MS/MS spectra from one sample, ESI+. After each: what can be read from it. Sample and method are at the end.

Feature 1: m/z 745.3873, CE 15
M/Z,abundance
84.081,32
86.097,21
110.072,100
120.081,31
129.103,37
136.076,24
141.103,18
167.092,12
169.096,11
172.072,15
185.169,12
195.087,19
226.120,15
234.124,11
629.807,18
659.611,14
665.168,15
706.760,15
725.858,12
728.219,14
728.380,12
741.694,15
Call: Unknown. The spectrum may be mixed. RT = 6.4 min

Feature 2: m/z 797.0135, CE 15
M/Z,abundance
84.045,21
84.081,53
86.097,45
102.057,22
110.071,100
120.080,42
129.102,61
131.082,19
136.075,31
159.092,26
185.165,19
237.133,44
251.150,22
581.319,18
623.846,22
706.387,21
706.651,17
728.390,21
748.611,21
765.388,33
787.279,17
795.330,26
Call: Unassigned. The spectrum may be mixed. RT = 6.4 min

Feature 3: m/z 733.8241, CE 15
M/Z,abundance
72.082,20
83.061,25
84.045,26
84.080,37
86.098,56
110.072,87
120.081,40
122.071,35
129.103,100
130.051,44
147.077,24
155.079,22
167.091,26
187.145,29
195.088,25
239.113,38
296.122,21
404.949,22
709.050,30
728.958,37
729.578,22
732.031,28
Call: Unassigned. The spectrum may be mixed. RT = 6.4 min

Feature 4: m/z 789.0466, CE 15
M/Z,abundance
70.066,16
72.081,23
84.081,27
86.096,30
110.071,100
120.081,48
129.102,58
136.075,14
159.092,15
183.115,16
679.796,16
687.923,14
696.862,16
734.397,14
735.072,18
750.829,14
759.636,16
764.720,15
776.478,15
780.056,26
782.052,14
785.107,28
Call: Not annotated. The spectrum may be mixed. RT = 6.4 min

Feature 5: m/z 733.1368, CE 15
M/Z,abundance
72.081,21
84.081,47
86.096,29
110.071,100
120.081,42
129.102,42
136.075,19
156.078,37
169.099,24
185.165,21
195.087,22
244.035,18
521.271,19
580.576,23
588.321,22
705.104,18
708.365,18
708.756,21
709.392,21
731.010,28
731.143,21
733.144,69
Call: Unassigned. The spectrum may be mixed. RT = 6.5 min

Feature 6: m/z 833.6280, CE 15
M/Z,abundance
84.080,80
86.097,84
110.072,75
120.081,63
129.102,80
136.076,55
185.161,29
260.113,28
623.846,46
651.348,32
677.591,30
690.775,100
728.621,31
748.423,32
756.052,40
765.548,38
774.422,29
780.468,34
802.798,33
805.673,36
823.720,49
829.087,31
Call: No confident match or formula. The spectrum may be mixed. RT = 6.5 min

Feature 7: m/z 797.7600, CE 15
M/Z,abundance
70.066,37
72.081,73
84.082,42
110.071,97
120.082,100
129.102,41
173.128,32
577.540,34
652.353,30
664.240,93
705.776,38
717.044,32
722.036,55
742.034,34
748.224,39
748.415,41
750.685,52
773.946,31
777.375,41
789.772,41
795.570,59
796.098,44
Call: Not annotated. The spectrum may be mixed. RT = 6.5 min

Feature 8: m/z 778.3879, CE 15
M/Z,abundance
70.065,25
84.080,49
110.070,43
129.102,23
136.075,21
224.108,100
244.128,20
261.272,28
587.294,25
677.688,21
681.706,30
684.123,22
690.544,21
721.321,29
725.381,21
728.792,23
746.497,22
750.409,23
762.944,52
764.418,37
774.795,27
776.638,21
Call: Not annotated. The spectrum may be mixed. RT = 6.6 min

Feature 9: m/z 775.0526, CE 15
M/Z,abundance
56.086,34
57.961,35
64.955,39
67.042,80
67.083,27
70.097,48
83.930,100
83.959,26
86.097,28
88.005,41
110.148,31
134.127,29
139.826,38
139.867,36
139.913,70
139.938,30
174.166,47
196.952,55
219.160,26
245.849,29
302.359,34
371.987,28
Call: No confident match or formula. The spectrum may be mixed. RT = 6.6 min

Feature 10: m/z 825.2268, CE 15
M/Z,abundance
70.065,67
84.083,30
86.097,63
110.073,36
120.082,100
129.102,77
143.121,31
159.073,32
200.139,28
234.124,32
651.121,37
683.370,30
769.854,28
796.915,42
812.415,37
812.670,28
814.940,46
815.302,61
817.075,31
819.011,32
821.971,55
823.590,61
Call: No confident match or formula. The spectrum may be mixed. RT = 6.6 min

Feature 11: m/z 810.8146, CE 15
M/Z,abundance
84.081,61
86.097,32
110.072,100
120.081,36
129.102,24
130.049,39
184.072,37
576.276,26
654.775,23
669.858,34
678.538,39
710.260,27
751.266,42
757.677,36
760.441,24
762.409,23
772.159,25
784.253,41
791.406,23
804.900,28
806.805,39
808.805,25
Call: Unknown. The spectrum may be mixed. RT = 6.6 min

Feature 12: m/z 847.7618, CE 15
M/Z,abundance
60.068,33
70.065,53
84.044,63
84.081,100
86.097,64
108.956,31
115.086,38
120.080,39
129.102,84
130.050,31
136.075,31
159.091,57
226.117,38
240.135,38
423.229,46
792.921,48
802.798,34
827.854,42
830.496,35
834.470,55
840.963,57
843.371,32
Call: No annotation. The spectrum may be mixed. RT = 6.7 min

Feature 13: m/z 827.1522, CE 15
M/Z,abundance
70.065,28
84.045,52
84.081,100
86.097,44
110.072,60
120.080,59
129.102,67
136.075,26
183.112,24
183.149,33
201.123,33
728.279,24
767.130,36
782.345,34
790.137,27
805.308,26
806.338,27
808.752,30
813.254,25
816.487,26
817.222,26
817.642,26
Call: Unknown. The spectrum may be mixed. RT = 6.8 min

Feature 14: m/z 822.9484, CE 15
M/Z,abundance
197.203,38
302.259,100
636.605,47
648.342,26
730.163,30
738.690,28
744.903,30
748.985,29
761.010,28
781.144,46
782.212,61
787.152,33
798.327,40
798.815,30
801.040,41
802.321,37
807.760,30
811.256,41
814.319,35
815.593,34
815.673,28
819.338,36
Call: No annotation. The spectrum may be mixed. RT = 7.0 min

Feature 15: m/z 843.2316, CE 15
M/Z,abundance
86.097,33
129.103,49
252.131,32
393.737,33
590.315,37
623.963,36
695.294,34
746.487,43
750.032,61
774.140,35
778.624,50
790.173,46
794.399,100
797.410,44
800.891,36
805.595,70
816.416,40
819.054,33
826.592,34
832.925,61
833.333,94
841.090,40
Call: No annotation. The spectrum may be mixed. RT = 7.1 min

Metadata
Acquired on: Waters SYNAPT G2-S
